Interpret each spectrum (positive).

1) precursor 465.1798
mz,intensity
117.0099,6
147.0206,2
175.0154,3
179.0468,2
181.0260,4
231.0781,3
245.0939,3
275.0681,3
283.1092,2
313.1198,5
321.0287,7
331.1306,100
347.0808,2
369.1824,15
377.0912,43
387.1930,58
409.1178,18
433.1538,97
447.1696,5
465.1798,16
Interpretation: Losses from the precursor: CH4O to 433.1538, C4H8 to 409.1178. Candidate ion formulas, none certain: C20H35O8P2+ (score 0.59, explains 100%). If right, neutral C20H34O8P2, [M+H]+. If C20H35O8P2+: fragments: 447.1696 C20H33O7P2+, 433.1538 C19H31O7P2+, 409.1178 C16H27O8P2+, 377.0912 C15H23O7P2+, 369.1824 C19H30O5P+, 321.0287 C11H15O7P2+, 313.1198 C15H22O5P+, 181.0260 C5H10O5P+. It comes off at 4.2 min.

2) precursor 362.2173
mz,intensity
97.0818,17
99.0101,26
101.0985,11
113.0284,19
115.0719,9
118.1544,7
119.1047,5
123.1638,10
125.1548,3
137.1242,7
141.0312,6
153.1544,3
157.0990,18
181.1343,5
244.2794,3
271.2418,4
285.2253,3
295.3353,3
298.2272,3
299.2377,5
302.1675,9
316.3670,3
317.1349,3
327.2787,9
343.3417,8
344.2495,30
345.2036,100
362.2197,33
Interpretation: Ion formula C17H32NO7+; adduct and structure open. A better scan would help confirm this. Much of the strong signal is not assigned to this ion. It comes off at 4.2 min.

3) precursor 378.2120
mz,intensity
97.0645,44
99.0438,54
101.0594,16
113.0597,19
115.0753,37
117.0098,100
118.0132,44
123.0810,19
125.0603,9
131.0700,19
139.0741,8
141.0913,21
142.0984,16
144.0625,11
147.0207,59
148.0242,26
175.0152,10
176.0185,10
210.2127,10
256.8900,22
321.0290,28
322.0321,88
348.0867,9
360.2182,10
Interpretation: Best ion formula, uncertain: C17H32NO8+. This spectrum alone may not be enough to confirm it. It comes off at 4.3 min.
Peak assignments: 176.0185 C5H6NO6+; 141.0913 C8H13O2+; 131.0700 C6H11O3+; 125.0603 C7H9O2+; 123.0810 C8H11O+; 115.0753 C6H11O2+; 113.0597 C6H9O2+; 101.0594 C5H9O2+; 99.0438 C5H7O2+; 97.0645 C6H9O+

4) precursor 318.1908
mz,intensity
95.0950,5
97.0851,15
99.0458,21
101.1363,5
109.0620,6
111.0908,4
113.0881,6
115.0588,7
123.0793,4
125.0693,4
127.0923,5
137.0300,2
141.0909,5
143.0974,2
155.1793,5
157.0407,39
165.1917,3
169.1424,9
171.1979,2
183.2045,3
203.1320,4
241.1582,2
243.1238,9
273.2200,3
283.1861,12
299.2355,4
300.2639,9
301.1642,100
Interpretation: C15H28NO6+; most likely C15H24O6 as [M+NH4]+. No structure assigned. A better scan would help confirm this. It comes off at 4.2 min.
Peak assignments: 301.1642 C15H25O6+ loss of NH3; 155.1793 C11H23+; 141.0909 C8H13O2+

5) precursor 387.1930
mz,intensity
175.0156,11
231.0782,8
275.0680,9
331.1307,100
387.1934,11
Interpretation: Losses from the precursor: C4H8 to 331.1307. Candidate ion formulas, none certain: C19H32O6P+ (score 0.37, explains 100%). It comes off at 4.1 min.

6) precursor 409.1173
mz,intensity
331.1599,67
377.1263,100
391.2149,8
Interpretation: Likely metal adduct ion. A better scan would help confirm this. It comes off at 4.3 min.

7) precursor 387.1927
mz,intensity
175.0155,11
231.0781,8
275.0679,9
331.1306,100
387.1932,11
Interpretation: Losses from the precursor: C4H8 to 331.1306. Candidate ion formulas, none certain: C19H32O6P+ (score 0.57, explains 100%); C24H28NaO3+ (score 0.08, explains 100%). If C19H32O6P+: main product ions: 331.1306 C15H24O6P+, 275.0679 C11H16O6P+, 231.0781 C10H16O4P+, 175.0155 C6H8O4P+. It comes off at 4.2 min.

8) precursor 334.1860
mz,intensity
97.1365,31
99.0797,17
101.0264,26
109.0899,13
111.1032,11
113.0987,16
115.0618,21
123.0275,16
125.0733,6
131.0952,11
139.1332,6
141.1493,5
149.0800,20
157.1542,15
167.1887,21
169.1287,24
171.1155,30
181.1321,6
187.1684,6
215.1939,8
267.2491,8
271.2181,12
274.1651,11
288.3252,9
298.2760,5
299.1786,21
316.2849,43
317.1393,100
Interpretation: Ion formula C15H28NO7+; adduct and structure open. A better scan would help confirm this. It comes off at 4.1 min.

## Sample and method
Source: Homo sapiens
Mass spectrometer: LTQ Velos ETD
Study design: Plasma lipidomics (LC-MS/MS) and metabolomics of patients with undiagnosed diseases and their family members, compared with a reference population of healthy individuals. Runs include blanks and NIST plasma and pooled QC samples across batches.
Material: blood plasma
Method: LC-MS/MS lipidomics, positive mode
Project: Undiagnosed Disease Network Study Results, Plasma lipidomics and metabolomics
